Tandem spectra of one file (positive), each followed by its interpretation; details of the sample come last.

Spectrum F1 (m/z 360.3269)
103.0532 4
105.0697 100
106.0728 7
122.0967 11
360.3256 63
Likely C16 0 N-Acyl 2-phenylethylamine, CCCCCCCCCCCCCCCC(=O)NCCc1ccccc1 or a close isomer (C24H41NO, [M+H]+). Class: Fatty Acyls. Confidence 0.80. Retention 17.9 min.
Ranked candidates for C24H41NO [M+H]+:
- C16 0 N-Acyl 2-phenylethylamine, CCCCCCCCCCCCCCCC(=O)NCCc1ccccc1 0.80
- other 0.20

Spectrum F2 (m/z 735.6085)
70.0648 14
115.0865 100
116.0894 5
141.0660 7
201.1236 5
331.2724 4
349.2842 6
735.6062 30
Tentative formulas, best first: C40H83N2O9+, score 0.32. Low-mass fragments fit 115.0865 C5H11N2O+, 70.0648 C4H8N+. Retention 22.3 min.

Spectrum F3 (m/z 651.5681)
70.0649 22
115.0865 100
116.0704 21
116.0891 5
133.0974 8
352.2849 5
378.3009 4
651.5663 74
Tentatively CCCCCCCCC=CCCCCCCCCCCCC(=O)OC(CCCCC)CCCCCC(=O)NC(CCCN)C(=O)O or a related isomer (C39H74N2O5, [M+H]+). Class: Carboxylic acids and derivatives. Confidence 0.52. Retention 15.7 min.

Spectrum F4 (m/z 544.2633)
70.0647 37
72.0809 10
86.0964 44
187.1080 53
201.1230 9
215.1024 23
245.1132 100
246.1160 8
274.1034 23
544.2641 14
Low-mass fragments fit 86.0964 C5H12N+, 72.0809 C4H10N+, 70.0647 C4H8N+. Commonly read as 86.0964 (leucine or isoleucine immonium), 70.0647 (proline immonium), though other structures fit. Retention 6.6 min.

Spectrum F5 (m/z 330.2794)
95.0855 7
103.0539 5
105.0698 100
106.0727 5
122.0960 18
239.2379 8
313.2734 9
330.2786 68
Assigned ions: 239.2379 C16H31O+, 122.0960 C8H12N+, 105.0698 C8H9+, 95.0855 C7H11+. Ion C22H36NO+, likely [M+H]+ of C22H35NO; structure open. Confidence 0.71. Retention 15.6 min.

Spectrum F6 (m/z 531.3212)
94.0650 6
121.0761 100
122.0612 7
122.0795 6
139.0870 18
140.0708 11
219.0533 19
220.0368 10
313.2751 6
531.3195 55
Low-mass fragments fit 140.0708 C7H10NO2+, 139.0870 C7H11N2O+, 121.0761 C7H9N2+. Retention 12.9 min.

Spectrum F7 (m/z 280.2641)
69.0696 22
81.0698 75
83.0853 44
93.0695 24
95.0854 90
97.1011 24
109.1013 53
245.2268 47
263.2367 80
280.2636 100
Probably FA 18:2 amide, C18H33NO, as [M+H]+. Confidence 0.78. Retention 14.7 min.

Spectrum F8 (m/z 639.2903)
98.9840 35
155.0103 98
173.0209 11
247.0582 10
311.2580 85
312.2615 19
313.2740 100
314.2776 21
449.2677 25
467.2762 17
No annotation. Retention 10.7 min.

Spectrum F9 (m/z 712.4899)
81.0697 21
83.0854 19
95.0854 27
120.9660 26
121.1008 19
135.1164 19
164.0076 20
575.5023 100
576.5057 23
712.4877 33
Ion C37H72NNaO8P+, likely [M+Na]+ of C37H72NO8P; structure open. Class: Glycerophospholipids. Confidence 0.89. Retention 16.4 min.

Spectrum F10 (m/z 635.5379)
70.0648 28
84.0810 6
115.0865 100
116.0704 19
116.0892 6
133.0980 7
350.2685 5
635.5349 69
Tentative composition C38H71N2O5+. Confidence 0.69. Retention 21.9 min.
Ranked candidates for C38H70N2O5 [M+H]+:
- CCCCCC=CCC=CCCCCCCCCCCCC(=O)OC(CCCC)CCCCCC(=O)NC(CCCN)C(=O)O 0.06
- CCCCCCC=CCC=CCCCCCCCC(=O)OC(CCCCCC)CCCCCCC(=O)NC(CCCN)C(=O)O 0.04
- CCCCCC=CCC=CCCCCCCCCCC(=O)OC(CCCCCC)CCCCCC(=O)NC(CCCN)C(=O)O 0.04
- CCCCCCC=CCC=CCCCCCCCCCC(=O)OC(CCCCC)CCCCCC(=O)NC(CCCN)C(=O)O 0.04
- other 0.82

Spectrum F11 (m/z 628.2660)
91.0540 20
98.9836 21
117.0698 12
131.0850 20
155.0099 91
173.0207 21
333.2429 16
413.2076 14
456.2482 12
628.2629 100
Low-mass fragments fit 131.0850 C10H11+, 117.0698 C9H9+, 91.0540 C7H7+. Commonly read as 91.0540 (benzyl or tropylium), though other structures fit. Retention 10.0 min.

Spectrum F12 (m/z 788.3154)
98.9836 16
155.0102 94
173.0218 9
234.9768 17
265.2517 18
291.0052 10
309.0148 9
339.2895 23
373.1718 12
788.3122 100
Unassigned. Retention 10.6 min.

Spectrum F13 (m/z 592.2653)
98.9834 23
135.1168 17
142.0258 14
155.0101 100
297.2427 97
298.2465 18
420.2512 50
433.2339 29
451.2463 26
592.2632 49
Neutral losses: C2H8NO4P to 451.2463. Low-mass fragments fit 135.1168 C10H15+. Retention 9.7 min.

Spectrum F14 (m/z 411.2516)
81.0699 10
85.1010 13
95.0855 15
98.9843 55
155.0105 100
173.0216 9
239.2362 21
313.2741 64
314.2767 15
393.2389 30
Probably LPA 16:0, C19H39O7P, as [M+H]+. Confidence 0.78. Retention 13.0 min.

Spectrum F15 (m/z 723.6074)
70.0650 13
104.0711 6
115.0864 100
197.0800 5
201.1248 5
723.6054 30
Low-mass fragments fit 115.0864 C5H11N2O+, 104.0711 C4H10NO2+, 70.0650 C4H8N+. Retention 23.7 min.

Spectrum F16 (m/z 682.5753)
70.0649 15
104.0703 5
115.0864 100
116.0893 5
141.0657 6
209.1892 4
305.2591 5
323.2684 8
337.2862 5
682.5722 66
Low-mass fragments fit 141.0657 C6H9N2O2+, 115.0864 C5H11N2O+, 70.0649 C4H8N+. Commonly read as 70.0649 (proline immonium), though other structures fit. Retention 21.8 min.

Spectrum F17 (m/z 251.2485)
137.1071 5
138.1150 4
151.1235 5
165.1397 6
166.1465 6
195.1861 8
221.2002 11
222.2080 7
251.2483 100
Fragments: 221.2002 C14H25N2+, 195.1861 C12H23N2+, 151.1235 C9H15N2+, 137.1071 C8H13N2+. Ion C16H31N2+, likely [M+H]+ of C16H30N2; structure open. Confidence 0.79. Retention 10.5 min.

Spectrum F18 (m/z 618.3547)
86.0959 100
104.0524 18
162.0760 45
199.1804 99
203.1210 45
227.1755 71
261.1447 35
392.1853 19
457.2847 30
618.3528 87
Low-mass fragments fit 86.0959 C5H12N+. Commonly read as 86.0959 (leucine or isoleucine immonium), though other structures fit. Retention 6.9 min.

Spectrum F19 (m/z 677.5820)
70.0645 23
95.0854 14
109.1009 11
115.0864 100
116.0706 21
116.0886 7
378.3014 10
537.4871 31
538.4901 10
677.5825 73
Ion C41H77N2O5+, likely [M+H]+ of C41H76N2O5; structure open. Confidence 0.90. Retention 17.8 min.
Ranked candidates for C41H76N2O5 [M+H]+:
- CCCCCCCCC=CCCCCCCCC(=O)OC(C=CCCCCCCCC)CCCCCCC(=O)NC(CCCN)C(=O)O 0.27
- CCCCCC=CCC=CCCCCCCCCCCCC(=O)OC(CCCCCC)CCCCCCC(=O)NC(CCCN)C(=O)O 0.03
- other 0.70

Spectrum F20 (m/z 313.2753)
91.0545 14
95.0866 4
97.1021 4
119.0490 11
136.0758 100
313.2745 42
Low-mass fragments fit 91.0545 C7H7+. Retention 13.1 min.

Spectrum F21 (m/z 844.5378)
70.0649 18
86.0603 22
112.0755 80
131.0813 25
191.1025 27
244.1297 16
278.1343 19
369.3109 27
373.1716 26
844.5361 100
Low-mass fragments fit 131.0813 C5H11N2O2+, 86.0603 C4H8NO+, 70.0649 C4H8N+. Commonly read as 70.0649 (proline immonium), though other structures fit. Retention 12.2 min.

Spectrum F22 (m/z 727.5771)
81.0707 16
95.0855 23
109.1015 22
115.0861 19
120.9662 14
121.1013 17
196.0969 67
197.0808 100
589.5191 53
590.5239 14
Low-mass fragments fit 115.0861 C5H11N2O+, 109.1015 C8H13+, 95.0855 C7H11+. Retention 21.9 min.

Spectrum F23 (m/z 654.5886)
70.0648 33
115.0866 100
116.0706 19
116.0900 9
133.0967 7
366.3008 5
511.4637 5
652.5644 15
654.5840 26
Tentative composition C39H77N2O5+. The selected precursor is its M+1 isotope peak. Confidence 0.53. Retention 22.9 min.

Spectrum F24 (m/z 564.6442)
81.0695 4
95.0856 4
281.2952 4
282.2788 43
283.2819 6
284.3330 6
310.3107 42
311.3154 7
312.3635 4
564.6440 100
Low-mass fragments fit 95.0856 C7H11+, 81.0695 C6H9+. Retention 21.5 min.

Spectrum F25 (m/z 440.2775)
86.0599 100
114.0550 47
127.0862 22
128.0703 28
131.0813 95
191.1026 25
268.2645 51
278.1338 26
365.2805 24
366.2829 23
Low-mass fragments fit 131.0813 C5H11N2O2+, 114.0550 C5H8NO2+, 86.0599 C4H8NO+. Retention 10.9 min.

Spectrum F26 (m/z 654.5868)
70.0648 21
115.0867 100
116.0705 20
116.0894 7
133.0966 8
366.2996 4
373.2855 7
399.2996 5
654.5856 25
Ion C39H77N2O5+, likely [M+H]+ of C39H76N2O5; structure open. The selected precursor is its M+1 isotope peak. Confidence 0.77. Retention 23.4 min.

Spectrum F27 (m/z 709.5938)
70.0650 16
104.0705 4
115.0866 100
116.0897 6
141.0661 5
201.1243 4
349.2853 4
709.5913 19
Low-mass fragments fit 115.0866 C5H11N2O+, 70.0650 C4H8N+. Commonly read as 70.0650 (proline immonium), though other structures fit. Retention 22.0 min.

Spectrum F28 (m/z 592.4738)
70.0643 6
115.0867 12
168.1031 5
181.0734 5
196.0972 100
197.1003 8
Low-mass fragments fit 115.0867 C5H11N2O+, 70.0643 C4H8N+. Retention 21.0 min.

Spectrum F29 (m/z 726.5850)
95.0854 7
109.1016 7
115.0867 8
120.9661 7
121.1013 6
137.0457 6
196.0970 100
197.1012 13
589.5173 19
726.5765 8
Low-mass fragments fit 115.0867 C5H11N2O+, 109.1016 C8H13+, 95.0854 C7H11+. Retention 21.6 min.

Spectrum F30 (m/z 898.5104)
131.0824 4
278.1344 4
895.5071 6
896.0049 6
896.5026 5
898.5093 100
Tentative composition C40H73N7NaO14+. Another ion of the same compound would help confirm this. Retention 11.7 min.

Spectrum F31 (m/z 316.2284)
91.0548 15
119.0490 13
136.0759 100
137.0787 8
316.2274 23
Ion formula C20H30NO2+; adduct and structure open. This scan alone may not settle the call. Confidence 0.93. Retention 13.0 min.

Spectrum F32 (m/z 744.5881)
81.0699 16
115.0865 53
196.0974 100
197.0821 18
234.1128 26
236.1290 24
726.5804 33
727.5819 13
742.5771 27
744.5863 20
Low-mass fragments fit 115.0865 C5H11N2O+, 81.0699 C6H9+. Retention 23.5 min.

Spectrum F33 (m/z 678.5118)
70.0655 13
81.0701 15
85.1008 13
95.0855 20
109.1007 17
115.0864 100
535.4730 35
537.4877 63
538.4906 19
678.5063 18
Ion formula C36H73NO8P+; adduct and structure open. Class: Glycerophospholipids. Confidence 0.91. Retention 22.0 min.

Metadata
Source: Vibrio coralliilyticus
Mass spectrometer: impact II
Sample metadata: material: bacterial culture from coral isolate; extract: fresh (wet) material
